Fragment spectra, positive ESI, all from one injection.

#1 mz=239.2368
strong (>30%): 95.0869 [C7H11+] 109.1034
medium (5-30%): 239.2351 [precursor] 163.0747 81.0723 99.1191 123.1169 [C9H15+] 85.1046 125.1309 [C9H17+] 97.1002 [C7H13+] 163.0432 137.1350 83.0844 [C6H11+] 109.0849 117.0962 123.0988 105.0224 83.0744 155.1820 180.1812 135.1205 164.0696
Which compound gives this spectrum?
Composition C16H31O+; not identified further. This scan alone may not settle the call. (p = 0.96). It comes off at 455 s.

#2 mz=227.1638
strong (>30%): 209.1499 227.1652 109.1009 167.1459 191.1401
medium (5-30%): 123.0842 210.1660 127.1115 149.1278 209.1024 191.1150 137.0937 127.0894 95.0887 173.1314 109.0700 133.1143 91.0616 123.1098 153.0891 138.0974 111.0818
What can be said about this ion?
Composition C13H23O3+; not identified further. It comes off at 455 s.

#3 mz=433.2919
strong (>30%): 303.2307 [C20H31O2+]
medium (5-30%): 304.2334 275.1981 [C18H27O2+] 289.2119 153.0507 387.3228 303.1545 276.2065 153.0860
weak (<5%): 125.0950 [C8H13O+]
What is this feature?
Best ion formula, uncertain: C26H41O5+. (p = 0.57). It comes off at 455 s.

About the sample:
Source given for the study: environmental samples
MS platform: maXis
Method: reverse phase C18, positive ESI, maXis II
Setting: semi-arid steppe facility
Treatment: cadaver decomposition
Material: soil swab near human cadaver
Study: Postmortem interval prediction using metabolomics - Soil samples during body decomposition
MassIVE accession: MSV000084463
